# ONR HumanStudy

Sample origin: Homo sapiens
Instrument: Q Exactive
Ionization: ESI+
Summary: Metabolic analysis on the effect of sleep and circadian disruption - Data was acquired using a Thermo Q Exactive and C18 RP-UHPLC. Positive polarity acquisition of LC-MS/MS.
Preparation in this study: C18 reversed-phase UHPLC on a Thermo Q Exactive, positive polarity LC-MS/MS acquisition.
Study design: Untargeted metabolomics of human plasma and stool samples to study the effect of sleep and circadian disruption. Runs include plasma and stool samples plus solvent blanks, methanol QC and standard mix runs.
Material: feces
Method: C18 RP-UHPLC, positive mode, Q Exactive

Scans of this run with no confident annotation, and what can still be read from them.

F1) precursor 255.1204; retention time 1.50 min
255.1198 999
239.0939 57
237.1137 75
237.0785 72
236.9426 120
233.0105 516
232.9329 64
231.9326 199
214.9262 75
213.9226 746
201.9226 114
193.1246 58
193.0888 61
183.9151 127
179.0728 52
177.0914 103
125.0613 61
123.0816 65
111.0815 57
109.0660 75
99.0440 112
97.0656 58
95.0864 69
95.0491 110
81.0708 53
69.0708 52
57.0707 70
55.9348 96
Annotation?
Ion formula probably C11H20NaO5+. Some main peaks are unassigned, so the spectrum may be mixed.

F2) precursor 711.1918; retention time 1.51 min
566.0018 59
539.3840 51
427.1080 60 C15H23O14+
409.1009 173 C15H21O13+
301.0735 65
299.0548 50 C16H11O6+
291.0850 358 C15H15O6+
289.0746 179 C8H17O11+
287.0586 230 C8H15O11+
283.0614 142 C16H11O5+
275.0561 119 C14H11O6+
273.0804 40 C8H17O10+
271.0589 262 C15H11O5+
259.0621 50 C14H11O5+
257.0488 49 C7H13O10+
247.0633 213
233.0479 49
203.0723 33
185.0826 84
165.0561 158
163.0390 420 C9H7O3+
151.0401 146 C8H7O3+
139.0391 730 C7H7O3+
135.0458 178
128.0436 49
127.0390 999 C6H7O3+
123.0438 362 C7H7O2+
73.0291 58 C3H5O2+
Identity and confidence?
[M+H]+ of C35H34O16; a weak lead is Oc1cc(O)c2c(c1)OC(c1ccc(O)c(O)c1)C(O)C2c1c(OC2OCC(O)C(O)C2O)cc(O)c2c1OC(c1ccc(O)c(O)c1)C(O)C2 or something close to it. Class: Flavonoids.
Chance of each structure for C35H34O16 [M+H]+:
  Oc1cc(O)c2c(c1)OC(c1ccc(O)c(O)c1)C(OC1OCC(O)C(O)C1O)C2c1c(O)cc(O)c2c1OC(c1ccc(O)c(O)c1)C(O)C2 (in silico): 0.05
  Oc1cc(O)c2c(c1)OC(c1ccc(O)c(O)c1)C(O)C2c1c(O)cc(O)c2c1OC(c1ccc(O)c(O)c1)C(OC1OCC(O)C(O)C1O)C2 (in silico): 0.03
  Oc1cc(O)c2c(c1)OC(c1ccc(O)c(O)c1)C(O)C2c1c(OC2OCC(O)C(O)C2O)cc(O)c2c1OC(c1ccc(O)c(O)c1)C(O)C2: 0.03
  not listed: 0.89

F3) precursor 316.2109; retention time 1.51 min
316.2110 426 C16H30NO5+ precursor
301.1318 31
283.1170 78
281.1053 23
265.1104 61
247.0999 30
193.0892 27
167.0723 28
165.0569 28
153.0565 27
151.0772 28
137.0610 21
128.1082 33
125.0612 27
123.1169 216 C9H15+ (loss of C7H15NO5)
115.0393 40
113.0607 24
103.0945 63
102.0913 999 C5H12NO+
99.0449 38
95.0499 26
87.0448 36
84.0816 35
81.0699 60 C6H9+
62.0604 54 C2H8NO+
Identity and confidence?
Likely formula C16H29NO5 ([M+H]+, ion C16H30NO5+).
Chance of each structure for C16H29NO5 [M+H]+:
  COC(=O)CCC(=O)OCCN1C(C)(C)CC(O)CC1(C)C: 0.11
  CC1(C)CC(OC(=O)CCCC(=O)O)CC(C)(C)N1CCO (in silico): 0.03
  COC(=O)CCC(=O)OC1CC(C)(C)N(CCO)C(C)(C)C1 (in silico): 0.03
  not listed: 0.83

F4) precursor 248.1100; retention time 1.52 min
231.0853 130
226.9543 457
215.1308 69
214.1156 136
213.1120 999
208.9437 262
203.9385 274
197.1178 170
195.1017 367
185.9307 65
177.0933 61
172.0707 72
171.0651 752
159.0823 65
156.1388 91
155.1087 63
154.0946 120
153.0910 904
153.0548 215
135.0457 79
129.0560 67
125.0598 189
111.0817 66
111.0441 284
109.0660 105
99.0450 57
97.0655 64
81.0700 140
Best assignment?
Ion formula probably C13H15N2O3+. The selected precursor is its M+1 isotope peak.

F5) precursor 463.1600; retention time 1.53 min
463.1573 540 C21H28NaO10+ precursor
447.3539 47
307.1047 40 C12H19O9+ (loss of C9H9NaO)
289.0966 60
271.0851 70
267.0878 50 C13H15O6+ (loss of C8H13NaO4)
266.0759 134
249.0753 145
247.0851 58
231.0686 115
207.0656 136 C11H11O4+
206.0536 59
205.0472 638 C9H10NaO4+
203.0726 38
187.0628 53
169.0516 65
163.0600 269 C6H11O5+
145.0496 714 C6H9O4+
139.0406 26
128.0438 43
127.0390 999 C6H7O3+
109.0296 175 C6H5O2+
109.0218 23
103.0389 710 C4H7O3+
99.0441 125 C5H7O2+
97.0283 206 C5H5O2+
85.0284 574 C4H5O2+
69.0343 57 C4H5O+
What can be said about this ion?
Ion formula probably C21H28NaO10+. A better scan would help confirm this.
Chance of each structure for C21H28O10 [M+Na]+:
  COc1cc(C(O)C(CO)Oc2c(OC)cc(C(O)C(O)CO)cc2OC)ccc1O: 0.11
  not listed: 0.89

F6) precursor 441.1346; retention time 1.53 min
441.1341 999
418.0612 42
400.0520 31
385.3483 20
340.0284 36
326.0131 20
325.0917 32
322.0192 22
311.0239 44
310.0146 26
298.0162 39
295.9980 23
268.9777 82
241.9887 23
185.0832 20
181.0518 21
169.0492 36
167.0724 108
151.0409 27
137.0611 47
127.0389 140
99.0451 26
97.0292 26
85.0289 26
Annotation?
Ion formula probably C18H26NaO11+. This ion alone may not settle the call.

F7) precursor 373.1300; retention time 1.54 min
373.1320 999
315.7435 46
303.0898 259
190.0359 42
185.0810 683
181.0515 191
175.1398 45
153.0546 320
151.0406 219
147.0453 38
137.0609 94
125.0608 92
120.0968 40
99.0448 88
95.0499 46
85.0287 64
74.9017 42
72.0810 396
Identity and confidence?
Small ions: 137.0609 C8H9O2+, 125.0608 C7H9O2+, 99.0448 C5H7O2+, 95.0499 C6H7O+, 85.0287 C4H5O2+, 72.0810 C4H10N+. Formula candidates: C21H17N4O3+, score 0.10. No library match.

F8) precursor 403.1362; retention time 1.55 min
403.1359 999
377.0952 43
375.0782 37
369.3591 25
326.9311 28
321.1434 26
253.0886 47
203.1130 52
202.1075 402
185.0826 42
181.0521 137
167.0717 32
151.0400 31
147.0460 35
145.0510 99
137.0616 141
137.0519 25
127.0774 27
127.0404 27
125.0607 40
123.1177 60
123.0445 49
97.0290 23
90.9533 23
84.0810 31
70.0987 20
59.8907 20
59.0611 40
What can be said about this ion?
Ion formula probably C19H24NaO8+. This ion alone may not settle the call.
